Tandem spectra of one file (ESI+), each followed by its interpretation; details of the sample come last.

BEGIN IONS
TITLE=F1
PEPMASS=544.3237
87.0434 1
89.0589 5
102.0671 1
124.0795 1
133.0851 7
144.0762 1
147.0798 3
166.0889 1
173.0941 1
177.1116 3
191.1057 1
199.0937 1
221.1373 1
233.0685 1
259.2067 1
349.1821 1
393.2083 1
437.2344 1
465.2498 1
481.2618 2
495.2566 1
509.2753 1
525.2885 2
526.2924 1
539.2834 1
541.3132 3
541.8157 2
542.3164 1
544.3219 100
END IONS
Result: Fragments with one fitting formula: 89.0589 C4H9O2+, 87.0434 C4H7O2+. Possible markers: 89.0589 (polyethylene glycol unit). Formula: undetermined. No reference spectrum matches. Elutes at 367 s.

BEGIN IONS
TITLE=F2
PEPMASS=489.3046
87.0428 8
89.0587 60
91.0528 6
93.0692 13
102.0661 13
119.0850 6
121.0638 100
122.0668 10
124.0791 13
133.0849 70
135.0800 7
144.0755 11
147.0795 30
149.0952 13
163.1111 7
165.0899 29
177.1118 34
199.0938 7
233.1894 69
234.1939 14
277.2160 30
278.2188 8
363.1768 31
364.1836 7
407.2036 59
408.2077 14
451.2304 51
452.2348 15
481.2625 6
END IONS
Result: Best ion formula, uncertain: C25H45O9+. This spectrum alone may not be enough to confirm it. Elutes at 390 s.
Peak assignments: 277.2160: C18H29O2+ | 233.1894: C16H25O+ | 199.0938: C10H15O4+ | 177.1118: C8H17O4+ | 165.0899: C10H13O2+ | 163.1111: C11H15O+ | 149.0952: C10H13O+ | 147.0795: C10H11O+ | 135.0800: C9H11O+ | 133.0849: C6H13O3+ | 121.0638: C8H9O+ | 119.0850: C9H11+ | 93.0692: C7H9+ | 91.0528: C7H7+ | 89.0587: C4H9O2+ | 87.0428: C4H7O2+

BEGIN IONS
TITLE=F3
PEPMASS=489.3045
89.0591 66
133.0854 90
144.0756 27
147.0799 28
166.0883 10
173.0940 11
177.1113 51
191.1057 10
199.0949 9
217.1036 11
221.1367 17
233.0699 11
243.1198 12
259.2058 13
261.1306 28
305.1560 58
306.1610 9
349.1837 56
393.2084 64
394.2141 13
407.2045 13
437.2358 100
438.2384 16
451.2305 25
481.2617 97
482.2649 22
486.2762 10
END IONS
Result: Best ion formula, uncertain: C25H45O9+. This spectrum alone may not be enough to confirm it. Elutes at 367 s.
Peak assignments: 393.2084: C18H33O9+ loss of C7H12 | 349.1837: C16H29O8+ | 305.1560: C14H25O7+ | 261.1306: C12H21O6+ | 259.2058: C18H27O+ | 243.1198: C12H19O5+ | 221.1367: C10H21O5+ | 199.0949: C10H15O4+ | 191.1057: C12H15O2+ | 177.1113: C8H17O4+ | 173.0940: C12H13O+ | 147.0799: C10H11O+ | 133.0854: C6H13O3+ | 89.0591: C4H9O2+

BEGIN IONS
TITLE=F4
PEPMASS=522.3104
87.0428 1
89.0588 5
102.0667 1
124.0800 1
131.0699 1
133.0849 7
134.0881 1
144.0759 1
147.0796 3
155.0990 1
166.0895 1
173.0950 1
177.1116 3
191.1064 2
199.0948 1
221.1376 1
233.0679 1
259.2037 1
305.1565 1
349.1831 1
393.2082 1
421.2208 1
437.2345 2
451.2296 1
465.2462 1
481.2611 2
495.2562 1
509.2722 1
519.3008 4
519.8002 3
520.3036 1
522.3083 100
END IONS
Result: Fragments with one fitting formula: 89.0588 C4H9O2+, 87.0428 C4H7O2+. Possible markers: 89.0588 (polyethylene glycol unit). Formula: undetermined. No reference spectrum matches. Elutes at 367 s.

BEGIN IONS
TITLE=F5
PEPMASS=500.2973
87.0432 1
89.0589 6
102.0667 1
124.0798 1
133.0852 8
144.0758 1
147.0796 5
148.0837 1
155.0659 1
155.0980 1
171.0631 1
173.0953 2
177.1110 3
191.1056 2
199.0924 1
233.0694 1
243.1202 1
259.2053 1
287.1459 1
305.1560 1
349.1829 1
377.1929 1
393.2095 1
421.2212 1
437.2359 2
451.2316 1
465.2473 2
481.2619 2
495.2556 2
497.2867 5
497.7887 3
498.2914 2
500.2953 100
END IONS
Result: Fragments with one fitting formula: 89.0589 C4H9O2+, 87.0432 C4H7O2+. Possible markers: 89.0589 (polyethylene glycol unit). Formula: undetermined. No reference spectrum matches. Elutes at 366 s.

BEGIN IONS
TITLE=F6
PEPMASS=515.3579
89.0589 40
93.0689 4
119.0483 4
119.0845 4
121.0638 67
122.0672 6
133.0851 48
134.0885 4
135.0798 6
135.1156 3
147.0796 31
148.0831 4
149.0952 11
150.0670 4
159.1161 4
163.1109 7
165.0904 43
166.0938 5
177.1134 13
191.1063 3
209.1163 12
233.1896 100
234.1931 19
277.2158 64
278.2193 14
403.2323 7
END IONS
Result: Tentatively CC(C)(C)CC(C)(C)c1ccc(OCCOCCOCCOCCOCCOCCOCCO)cc1 (C28H50O8, [M+H]+). Elutes at 394 s.
Peak assignments: 403.2323: C20H35O8+ | 277.2158: C18H29O2+ | 233.1896: C16H25O+ | 209.1163: C12H17O3+ | 165.0904: C10H13O2+ | 163.1109: C11H15O+ | 149.0952: C10H13O+ | 147.0796: C10H11O+ | 135.0798: C9H11O+ | 121.0638: C8H9O+ | 119.0483: C8H7O+ | 93.0689: C7H9+
Candidates for C28H50O8 [M+H]+, with the chance of each: 0.65 CC(C)(C)CC(C)(C)c1ccc(OCCOCCOCCOCCOCCOCCOCCO)cc1 | 0.03 CCCCCCCCc1ccc(OCCOCCOCCOCCOCCOCCOCCO)cc1 | 0.32 other

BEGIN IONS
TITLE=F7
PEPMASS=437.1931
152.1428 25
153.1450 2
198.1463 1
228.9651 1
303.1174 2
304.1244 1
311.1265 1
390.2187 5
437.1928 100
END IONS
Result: Best ion formula, uncertain: C24H30NaO6+. A better scan would help confirm this. Elutes at 339 s.

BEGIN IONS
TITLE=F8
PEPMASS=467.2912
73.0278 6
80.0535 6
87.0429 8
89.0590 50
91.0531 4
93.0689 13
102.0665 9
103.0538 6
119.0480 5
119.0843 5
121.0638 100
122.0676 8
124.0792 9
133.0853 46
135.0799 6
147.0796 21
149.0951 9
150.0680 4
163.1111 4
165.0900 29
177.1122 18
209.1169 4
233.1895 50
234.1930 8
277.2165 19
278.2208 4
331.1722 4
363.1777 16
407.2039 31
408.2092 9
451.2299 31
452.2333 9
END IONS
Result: Fragments with one fitting formula: 103.0538 C8H7+, 89.0590 C4H9O2+, 87.0429 C4H7O2+, 73.0278 C3H5O2+. Possible markers: 89.0590 (polyethylene glycol unit). Formula: undetermined. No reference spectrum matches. Elutes at 390 s.

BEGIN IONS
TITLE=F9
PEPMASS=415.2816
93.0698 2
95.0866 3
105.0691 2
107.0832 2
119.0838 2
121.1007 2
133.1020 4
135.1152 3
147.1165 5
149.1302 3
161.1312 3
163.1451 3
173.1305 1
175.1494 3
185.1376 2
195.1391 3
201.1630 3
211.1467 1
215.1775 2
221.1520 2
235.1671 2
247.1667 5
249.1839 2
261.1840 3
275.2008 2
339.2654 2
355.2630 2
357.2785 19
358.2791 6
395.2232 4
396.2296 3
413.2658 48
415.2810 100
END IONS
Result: The ion is C24H40NaO4+. Elutes at 352 s.

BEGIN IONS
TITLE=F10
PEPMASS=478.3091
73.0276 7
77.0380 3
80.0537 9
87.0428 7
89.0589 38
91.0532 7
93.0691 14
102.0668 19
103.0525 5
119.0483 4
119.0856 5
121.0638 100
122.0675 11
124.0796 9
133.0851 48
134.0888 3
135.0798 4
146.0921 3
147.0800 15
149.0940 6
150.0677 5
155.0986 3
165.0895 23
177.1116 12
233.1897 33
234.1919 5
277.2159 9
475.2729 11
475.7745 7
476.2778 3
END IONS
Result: Fragments with one fitting formula: 89.0589 C4H9O2+, 87.0428 C4H7O2+, 73.0276 C3H5O2+. Possible markers: 89.0589 (polyethylene glycol unit). Formula: undetermined. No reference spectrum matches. Elutes at 391 s.

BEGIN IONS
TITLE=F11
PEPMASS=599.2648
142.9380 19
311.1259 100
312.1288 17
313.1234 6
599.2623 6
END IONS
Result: Best ion formula, uncertain: C34H37N4O6+. The selected precursor is its M+2 isotope peak. Elutes at 344 s.

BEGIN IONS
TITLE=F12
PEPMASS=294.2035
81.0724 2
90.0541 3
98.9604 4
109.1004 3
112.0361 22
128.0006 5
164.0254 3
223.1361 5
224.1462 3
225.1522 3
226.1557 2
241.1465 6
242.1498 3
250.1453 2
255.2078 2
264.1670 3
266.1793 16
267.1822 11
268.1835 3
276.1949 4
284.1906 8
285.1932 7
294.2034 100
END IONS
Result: [M+Na]+ of C15H29NO3; probably N-Dodecanoyl-N-methylglycine, CCCCCCCCCCCC(=O)N(C)CC(=O)O or a near isomer. Elutes at 373 s.

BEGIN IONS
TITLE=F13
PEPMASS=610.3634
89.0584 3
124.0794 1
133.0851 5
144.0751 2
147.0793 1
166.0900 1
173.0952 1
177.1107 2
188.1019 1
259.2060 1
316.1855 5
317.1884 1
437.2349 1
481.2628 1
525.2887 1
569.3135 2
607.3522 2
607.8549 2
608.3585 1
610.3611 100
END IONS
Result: Fragments with one fitting formula: 144.0751 C5H10N3O2+, 89.0584 C4H9O2+. Possible markers: 89.0584 (polyethylene glycol unit). Formula: undetermined. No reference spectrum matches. Elutes at 370 s.

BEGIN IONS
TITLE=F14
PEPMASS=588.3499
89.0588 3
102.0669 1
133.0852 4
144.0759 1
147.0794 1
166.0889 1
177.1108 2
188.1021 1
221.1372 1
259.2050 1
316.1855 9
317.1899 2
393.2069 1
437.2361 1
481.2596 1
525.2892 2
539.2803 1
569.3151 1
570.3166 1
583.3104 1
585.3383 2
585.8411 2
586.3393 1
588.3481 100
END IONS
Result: Fragments with one fitting formula: 89.0588 C4H9O2+. Possible markers: 89.0588 (polyethylene glycol unit). Ranked ion formulas (unconfirmed): C26H55NO11P+ (70% of fragment height). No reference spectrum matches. Elutes at 370 s.

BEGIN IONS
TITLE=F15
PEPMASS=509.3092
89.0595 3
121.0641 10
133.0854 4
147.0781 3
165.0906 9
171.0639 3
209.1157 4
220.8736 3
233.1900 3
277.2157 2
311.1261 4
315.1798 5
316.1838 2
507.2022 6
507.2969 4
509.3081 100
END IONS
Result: C26H46NaO8+; most likely C26H46O8 as [M+Na]+. No structure assigned. Another ion of the same compound would help confirm this. Elutes at 361 s.
Peak assignments: 509.3081: C26H46NaO8+ (precursor) | 315.1798: C16H27O6+ | 277.2157: C18H29O2+ | 233.1900: C16H25O+ | 209.1157: C12H17O3+ | 171.0639: C8H11O4+ | 165.0906: C10H13O2+ | 147.0781: C8H12NaO+ | 133.0854: C6H13O3+ | 121.0641: C8H9O+ | 89.0595: C4H9O2+

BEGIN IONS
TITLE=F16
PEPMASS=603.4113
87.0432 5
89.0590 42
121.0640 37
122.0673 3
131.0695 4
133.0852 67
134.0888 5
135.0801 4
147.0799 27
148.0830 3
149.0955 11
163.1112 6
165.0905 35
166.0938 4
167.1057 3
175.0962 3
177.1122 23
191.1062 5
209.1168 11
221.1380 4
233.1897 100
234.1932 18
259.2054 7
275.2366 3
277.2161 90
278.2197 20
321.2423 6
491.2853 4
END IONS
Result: Tentatively Igepal CA, CC(C)(C)CC(C)(C)c1ccc(OCCOCCOCCOCCOCCOCCOCCOCCOCCO)cc1 (C32H58O10, [M+H]+). Elutes at 393 s.
Peak assignments: 491.2853: C24H43O10+ | 321.2423: C20H33O3+ | 277.2161: C18H29O2+ | 259.2054: C18H27O+ | 233.1897: C16H25O+ | 209.1168: C12H17O3+ | 191.1062: C12H15O2+ | 177.1122: C8H17O4+ | 165.0905: C10H13O2+ | 163.1112: C11H15O+ | 149.0955: C10H13O+ | 147.0799: C10H11O+ | 135.0801: C9H11O+ | 133.0852: C6H13O3+ | 121.0640: C8H9O+ | 89.0590: C4H9O2+ | 87.0432: C4H7O2+
Candidates for C32H58O10 [M+H]+, with the chance of each: 0.54 Igepal CA, CC(C)(C)CC(C)(C)c1ccc(OCCOCCOCCOCCOCCOCCOCCOCCOCCO)cc1 | 0.46 other

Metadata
Species: Homo sapiens
MS platform: maXis
Preparation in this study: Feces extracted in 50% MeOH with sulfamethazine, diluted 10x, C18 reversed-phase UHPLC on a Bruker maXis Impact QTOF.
Run details: treatment: with buffer; clinical group: HIV infection with opioid and methamphetamine addiction; extract: 50% methanol; material: feces; method: C18 RP-UHPLC, Bruker maXis Impact
Project: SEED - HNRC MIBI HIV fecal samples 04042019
